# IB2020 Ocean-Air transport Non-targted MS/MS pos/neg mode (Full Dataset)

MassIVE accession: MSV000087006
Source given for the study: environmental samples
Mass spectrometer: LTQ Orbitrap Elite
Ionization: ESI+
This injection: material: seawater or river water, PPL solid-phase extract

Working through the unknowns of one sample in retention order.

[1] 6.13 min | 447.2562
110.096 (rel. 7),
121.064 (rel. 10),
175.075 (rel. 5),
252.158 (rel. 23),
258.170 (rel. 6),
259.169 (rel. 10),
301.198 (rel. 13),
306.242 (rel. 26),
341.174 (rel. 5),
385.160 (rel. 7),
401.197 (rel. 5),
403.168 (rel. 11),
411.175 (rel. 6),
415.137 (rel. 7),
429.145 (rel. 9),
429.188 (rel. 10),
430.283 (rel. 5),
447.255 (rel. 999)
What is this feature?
Composition C20H40NaO9+; not identified further. Another ion of the same compound would help confirm this.

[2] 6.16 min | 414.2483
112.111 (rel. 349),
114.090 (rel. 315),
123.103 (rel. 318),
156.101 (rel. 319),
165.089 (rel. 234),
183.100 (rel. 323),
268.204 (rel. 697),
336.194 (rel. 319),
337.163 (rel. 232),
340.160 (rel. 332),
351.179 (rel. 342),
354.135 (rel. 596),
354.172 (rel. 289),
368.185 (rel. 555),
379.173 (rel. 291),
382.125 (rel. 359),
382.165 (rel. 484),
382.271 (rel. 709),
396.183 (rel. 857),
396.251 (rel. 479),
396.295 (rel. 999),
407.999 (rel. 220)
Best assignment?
Best ion formula, uncertain: C21H36NO7+. A better scan would help confirm this.

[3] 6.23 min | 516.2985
89.059 (rel. 314),
107.085 (rel. 106) <C8H11+>,
107.916 (rel. 106),
109.064 (rel. 103) <C7H9O+>,
124.112 (rel. 167) <C8H14N+>,
125.059 (rel. 104) <C7H9O2+>,
129.090 (rel. 999) <C7H13O2+>,
131.085 (rel. 194) <C10H11+>,
133.085 (rel. 493),
147.116 (rel. 158) <C11H15+>,
167.070 (rel. 106) <C9H11O3+>,
169.084 (rel. 104),
184.106 (rel. 115),
207.241 (rel. 102),
318.921 (rel. 105),
353.168 (rel. 168),
383.326 (rel. 102),
384.675 (rel. 168),
438.185 (rel. 149),
470.217 (rel. 102),
484.165 (rel. 218),
484.189 (rel. 223)
Annotation?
Best ion formula, uncertain: C26H46NO7S+. A better scan would help confirm this.

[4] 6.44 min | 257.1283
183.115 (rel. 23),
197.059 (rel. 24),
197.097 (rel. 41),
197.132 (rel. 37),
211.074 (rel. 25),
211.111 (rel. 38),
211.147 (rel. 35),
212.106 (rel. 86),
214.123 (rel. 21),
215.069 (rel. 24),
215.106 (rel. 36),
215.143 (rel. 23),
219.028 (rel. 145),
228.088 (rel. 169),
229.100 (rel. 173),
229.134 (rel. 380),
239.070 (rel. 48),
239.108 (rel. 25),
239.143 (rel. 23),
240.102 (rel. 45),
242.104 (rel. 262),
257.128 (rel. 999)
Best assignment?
Composition C15H17N2O2+; not identified further.

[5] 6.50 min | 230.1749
97.101 (rel. 70) <C7H13+>,
98.104 (rel. 94),
108.089 (rel. 64),
109.101 (rel. 32),
114.091 (rel. 35),
125.096 (rel. 120) <C8H13O+>,
126.099 (rel. 251),
135.116 (rel. 162) <C10H15+ loss of C2H9NO3>,
136.084 (rel. 50),
152.144 (rel. 55) <C10H18N+ loss of C2H6O3>,
153.127 (rel. 180) <C10H17O+ loss of C2H7NO2>,
154.095 (rel. 42),
163.112 (rel. 58) <C11H15O+ loss of CH9NO2>,
170.153 (rel. 90) <C10H20NO+ loss of C2H4O2>,
172.106 (rel. 36),
180.139 (rel. 59),
181.122 (rel. 37),
184.120 (rel. 33),
198.124 (rel. 94),
198.148 (rel. 999) <C11H20NO2+ loss of CH4O>,
204.132 (rel. 68),
215.084 (rel. 115)
Identity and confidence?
Best ion formula, uncertain: C12H24NO3+.

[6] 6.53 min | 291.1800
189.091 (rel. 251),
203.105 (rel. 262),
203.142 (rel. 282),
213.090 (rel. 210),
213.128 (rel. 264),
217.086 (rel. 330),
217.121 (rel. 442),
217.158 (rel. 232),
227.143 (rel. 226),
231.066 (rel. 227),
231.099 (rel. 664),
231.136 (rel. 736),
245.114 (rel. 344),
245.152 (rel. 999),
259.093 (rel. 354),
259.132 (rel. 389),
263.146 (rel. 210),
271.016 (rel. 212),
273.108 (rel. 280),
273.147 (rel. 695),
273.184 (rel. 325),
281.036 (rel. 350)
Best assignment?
Composition C14H27O6+; not identified further. A better scan would help confirm this.

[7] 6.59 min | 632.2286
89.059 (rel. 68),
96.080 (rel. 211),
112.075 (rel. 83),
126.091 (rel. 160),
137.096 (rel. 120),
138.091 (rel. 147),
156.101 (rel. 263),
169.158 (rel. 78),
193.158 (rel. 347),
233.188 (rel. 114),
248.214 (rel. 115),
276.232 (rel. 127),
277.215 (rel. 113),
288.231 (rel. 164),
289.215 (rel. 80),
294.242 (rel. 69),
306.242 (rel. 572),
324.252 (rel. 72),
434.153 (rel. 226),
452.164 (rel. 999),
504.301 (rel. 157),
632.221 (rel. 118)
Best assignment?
Ranked ion formulas (unconfirmed): C38H34NO8+ 0.28. Mass differences fit C6H12O6 to 452.164. By mass alone: 169.158 C11H21O+, 156.101 C8H14NO2+, 138.091 C8H12NO+, 137.096 C9H13O+, 126.091 C7H12NO+, 112.075 C6H10NO+, 96.080 C6H10N+, 89.059 C4H9O2+.

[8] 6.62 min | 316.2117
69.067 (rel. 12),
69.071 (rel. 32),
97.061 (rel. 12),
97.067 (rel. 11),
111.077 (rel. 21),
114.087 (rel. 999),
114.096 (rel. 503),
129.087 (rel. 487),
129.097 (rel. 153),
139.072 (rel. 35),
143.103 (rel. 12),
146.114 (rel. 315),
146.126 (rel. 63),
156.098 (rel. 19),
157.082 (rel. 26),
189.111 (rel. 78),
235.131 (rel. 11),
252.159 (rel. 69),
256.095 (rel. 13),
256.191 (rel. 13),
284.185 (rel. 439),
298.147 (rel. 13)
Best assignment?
Best ion formula, uncertain: C16H30NO5+. Another ion of the same compound would help confirm this.

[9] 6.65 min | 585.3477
83.086 (rel. 14),
89.059 (rel. 119) <C4H9O2+>,
101.060 (rel. 27),
107.070 (rel. 15),
111.080 (rel. 18),
123.080 (rel. 18),
125.096 (rel. 16),
133.086 (rel. 90) <C6H13O3+>,
139.075 (rel. 25),
151.075 (rel. 18),
183.100 (rel. 36),
184.073 (rel. 36),
189.111 (rel. 20),
201.112 (rel. 55) <C10H17O4+>,
215.127 (rel. 999) <C11H19O4+>,
229.143 (rel. 488) <C12H21O4+>,
245.138 (rel. 39),
274.179 (rel. 19),
289.163 (rel. 27),
457.231 (rel. 17),
567.223 (rel. 18),
585.351 (rel. 97) <C27H53O13+ precursor>
Which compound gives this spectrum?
Best ion formula, uncertain: C27H53O13+. Another ion of the same compound would help confirm this.

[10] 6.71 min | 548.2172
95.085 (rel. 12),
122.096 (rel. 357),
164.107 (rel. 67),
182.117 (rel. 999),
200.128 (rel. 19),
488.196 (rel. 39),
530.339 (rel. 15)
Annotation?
Ranked ion formulas (unconfirmed): C24H40NO9P2+ 0.47; C20H38NO16+ 0.41. By mass alone: 164.107 C10H14NO+, 122.096 C8H12N+.

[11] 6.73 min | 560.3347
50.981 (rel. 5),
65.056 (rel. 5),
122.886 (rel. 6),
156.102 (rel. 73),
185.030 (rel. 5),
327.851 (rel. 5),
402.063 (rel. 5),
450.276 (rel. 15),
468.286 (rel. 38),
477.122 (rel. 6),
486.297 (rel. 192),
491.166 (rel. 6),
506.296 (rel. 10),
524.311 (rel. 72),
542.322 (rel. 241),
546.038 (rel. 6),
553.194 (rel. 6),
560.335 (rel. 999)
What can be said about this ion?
Ranked ion formulas (unconfirmed): C28H51NO8P+ 0.82; C33H47NNaO5+ 0.11. The first would be C28H50NO8P as [M+H]+. Assuming C28H51NO8P+: fragment formulas: 542.322 C28H49NO7P+, 524.311 C28H47NO6P+, 486.297 C25H45NO6P+, 468.286 C25H43NO5P+, 450.276 C25H41NO4P+, 156.102 C8H14NO2+. Mass differences fit H2O to 542.322, 2 H2O to 524.311.

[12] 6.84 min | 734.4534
87.044 (rel. 13),
89.059 (rel. 117) <C4H9O2+>,
133.086 (rel. 106) <C6H13O3+>,
177.111 (rel. 20),
183.100 (rel. 18),
189.112 (rel. 16),
201.112 (rel. 47) <C10H17O4+>,
215.127 (rel. 999) <C11H19O4+>,
227.128 (rel. 13),
229.143 (rel. 24),
245.138 (rel. 36),
289.164 (rel. 25)
Which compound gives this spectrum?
C33H68NO16+; most likely C33H64O16 as [M+NH4]+. No structure assigned.

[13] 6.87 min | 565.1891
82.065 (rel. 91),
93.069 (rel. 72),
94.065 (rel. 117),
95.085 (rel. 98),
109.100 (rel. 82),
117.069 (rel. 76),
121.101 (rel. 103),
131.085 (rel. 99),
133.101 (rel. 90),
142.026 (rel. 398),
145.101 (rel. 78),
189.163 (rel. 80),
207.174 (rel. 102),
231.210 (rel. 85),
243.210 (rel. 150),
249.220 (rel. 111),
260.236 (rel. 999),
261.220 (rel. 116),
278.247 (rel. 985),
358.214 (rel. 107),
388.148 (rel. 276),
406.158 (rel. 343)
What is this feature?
By mass alone: 145.101 C11H13+, 133.101 C10H13+, 131.085 C10H11+, 121.101 C9H13+, 117.069 C9H9+, 109.100 C8H13+, 95.085 C7H11+, 94.065 C6H8N+, 93.069 C7H9+, 82.065 C5H8N+.

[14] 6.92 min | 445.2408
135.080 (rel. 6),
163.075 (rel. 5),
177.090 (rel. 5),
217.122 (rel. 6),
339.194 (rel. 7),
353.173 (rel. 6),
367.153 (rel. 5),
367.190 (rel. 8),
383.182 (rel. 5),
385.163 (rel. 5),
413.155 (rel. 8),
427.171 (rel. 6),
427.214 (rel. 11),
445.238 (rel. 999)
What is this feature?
Best ion formula, uncertain: C20H38NaO9+. Another ion of the same compound would help confirm this.

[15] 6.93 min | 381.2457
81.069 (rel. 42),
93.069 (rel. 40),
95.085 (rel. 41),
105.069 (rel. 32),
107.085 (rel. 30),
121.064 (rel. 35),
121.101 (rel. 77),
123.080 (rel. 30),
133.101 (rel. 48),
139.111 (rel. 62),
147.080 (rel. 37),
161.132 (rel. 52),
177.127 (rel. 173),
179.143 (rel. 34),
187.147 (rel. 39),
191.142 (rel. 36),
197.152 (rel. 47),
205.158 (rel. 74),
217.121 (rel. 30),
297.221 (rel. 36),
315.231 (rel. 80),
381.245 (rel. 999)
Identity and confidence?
Ranked ion formulas (unconfirmed): C22H37O3S+ 0.75. Assuming C22H37O3S+: fragment formulas: 315.231 C21H31O2+, 297.221 C21H29O+, 217.121 C14H17O2+, 205.158 C14H21O+, 197.152 C12H21O2+, 191.142 C13H19O+, 187.147 C14H19+, 179.143 C12H19O+, 177.127 C12H17O+, 161.132 C12H17+, 147.080 C10H11O+, 139.111 C9H15O+, 133.101 C10H13+, 123.080 C8H11O+, 121.101 C9H13+, 121.064 C8H9O+, 107.085 C8H11+, 105.069 C8H9+, 95.085 C7H11+, 93.069 C7H9+, 81.069 C6H9+.

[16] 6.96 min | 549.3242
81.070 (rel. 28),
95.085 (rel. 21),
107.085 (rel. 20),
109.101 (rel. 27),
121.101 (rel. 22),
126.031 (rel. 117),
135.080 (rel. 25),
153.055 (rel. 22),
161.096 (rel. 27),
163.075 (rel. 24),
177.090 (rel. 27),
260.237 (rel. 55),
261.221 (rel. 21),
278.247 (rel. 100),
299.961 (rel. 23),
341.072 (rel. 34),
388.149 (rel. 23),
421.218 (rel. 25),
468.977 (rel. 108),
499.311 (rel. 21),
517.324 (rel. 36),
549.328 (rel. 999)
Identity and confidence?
By mass alone: 135.080 C9H11O+, 121.101 C9H13+, 109.101 C8H13+, 107.085 C8H11+, 95.085 C7H11+, 81.070 C6H9+.

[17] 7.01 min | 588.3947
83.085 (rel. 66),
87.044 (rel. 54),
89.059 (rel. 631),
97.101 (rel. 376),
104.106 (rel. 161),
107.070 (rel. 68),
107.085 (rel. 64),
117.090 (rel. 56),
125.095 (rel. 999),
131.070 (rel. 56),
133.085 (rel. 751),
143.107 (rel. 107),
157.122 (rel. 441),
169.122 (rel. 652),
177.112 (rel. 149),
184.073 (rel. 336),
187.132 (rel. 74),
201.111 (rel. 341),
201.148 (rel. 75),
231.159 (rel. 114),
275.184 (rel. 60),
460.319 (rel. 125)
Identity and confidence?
Ranked ion formulas (unconfirmed): C27H58NO12+ 0.45. By mass alone: 169.122 C10H17O2+, 157.122 C9H17O2+, 143.107 C8H15O2+, 133.085 C6H13O3+, 131.070 C6H11O3+, 125.095 C8H13O+, 117.090 C6H13O2+, 107.085 C8H11+, 107.070 C4H11O3+, 104.106 C5H14NO+, 97.101 C7H13+, 89.059 C4H9O2+, 87.044 C4H7O2+, 83.085 C6H11+.

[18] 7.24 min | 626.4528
84.081 (rel. 7),
98.096 (rel. 11),
150.127 (rel. 45) <C10H16N+>,
163.111 (rel. 9),
234.149 (rel. 9),
256.206 (rel. 8),
257.189 (rel. 33) <C18H25O+>,
272.200 (rel. 20) <C18H26NO+>,
274.215 (rel. 23) <C18H28NO+>,
275.198 (rel. 18),
290.211 (rel. 37) <C18H28NO2+>,
291.214 (rel. 8),
291.243 (rel. 11),
292.226 (rel. 12) <C18H30NO2+>,
300.196 (rel. 10),
318.205 (rel. 15) <C19H28NO3+>,
590.431 (rel. 15) <C37H56N3O3+ loss of 2 H2O>,
591.425 (rel. 11),
608.440 (rel. 287) <C37H58N3O4+ loss of H2O>,
609.443 (rel. 222),
610.446 (rel. 13),
626.451 (rel. 999) <C37H60N3O5+ precursor>
Which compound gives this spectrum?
Best ion formula, uncertain: C37H60N3O5+.

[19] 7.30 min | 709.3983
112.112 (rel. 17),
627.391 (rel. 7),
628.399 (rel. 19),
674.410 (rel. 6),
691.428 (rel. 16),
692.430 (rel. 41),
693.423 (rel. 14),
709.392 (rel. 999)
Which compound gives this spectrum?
Best ion formula, uncertain: C32H62NaO15+. Another ion of the same compound would help confirm this.

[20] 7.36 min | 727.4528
58.030 (rel. 7),
82.065 (rel. 20) <C5H8N+>,
112.111 (rel. 7),
184.073 (rel. 11),
185.026 (rel. 7),
206.153 (rel. 10) <C13H20NO+>,
212.164 (rel. 17) <C12H22NO2+>,
262.986 (rel. 8),
405.277 (rel. 7),
405.686 (rel. 9),
528.329 (rel. 14) <C31H46NO6+>,
546.335 (rel. 10),
574.331 (rel. 7),
611.616 (rel. 7),
673.416 (rel. 10),
674.403 (rel. 7),
677.577 (rel. 7),
691.430 (rel. 47) <C41H59N2O7+ loss of 2 H2O>,
692.420 (rel. 21),
709.440 (rel. 190) <C41H61N2O8+ loss of H2O>,
710.441 (rel. 119),
727.450 (rel. 999) <C41H63N2O9+ precursor>
Annotation?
C41H63N2O9+; most likely C41H62N2O9 as [M+H]+. No structure assigned.

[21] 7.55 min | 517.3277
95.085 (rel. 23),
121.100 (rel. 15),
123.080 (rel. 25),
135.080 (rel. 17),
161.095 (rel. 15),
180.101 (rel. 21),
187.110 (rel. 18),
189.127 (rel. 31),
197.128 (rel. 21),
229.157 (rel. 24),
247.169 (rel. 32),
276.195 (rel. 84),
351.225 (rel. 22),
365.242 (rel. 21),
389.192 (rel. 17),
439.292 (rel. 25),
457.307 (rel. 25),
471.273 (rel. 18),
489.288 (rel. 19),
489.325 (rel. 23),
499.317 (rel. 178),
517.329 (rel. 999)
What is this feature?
By mass alone: 135.080 C9H11O+, 123.080 C8H11O+, 121.100 C9H13+, 95.085 C7H11+.

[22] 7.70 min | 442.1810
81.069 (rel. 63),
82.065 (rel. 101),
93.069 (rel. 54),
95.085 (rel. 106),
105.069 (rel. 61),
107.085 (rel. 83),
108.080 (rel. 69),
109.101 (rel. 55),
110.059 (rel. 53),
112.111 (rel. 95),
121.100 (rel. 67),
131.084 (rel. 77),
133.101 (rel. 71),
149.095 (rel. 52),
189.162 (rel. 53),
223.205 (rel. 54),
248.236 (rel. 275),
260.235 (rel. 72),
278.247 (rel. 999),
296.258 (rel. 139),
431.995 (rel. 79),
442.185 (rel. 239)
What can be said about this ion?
Ranked ion formulas (unconfirmed): C21H33NO5PS+ 0.19. By mass alone: 149.095 C10H13O+, 133.101 C10H13+, 131.084 C10H11+, 121.100 C9H13+, 112.111 C7H14N+, 110.059 C6H8NO+, 109.101 C8H13+, 108.080 C7H10N+, 107.085 C8H11+, 105.069 C8H9+, 95.085 C7H11+, 93.069 C7H9+, 82.065 C5H8N+, 81.069 C6H9+.
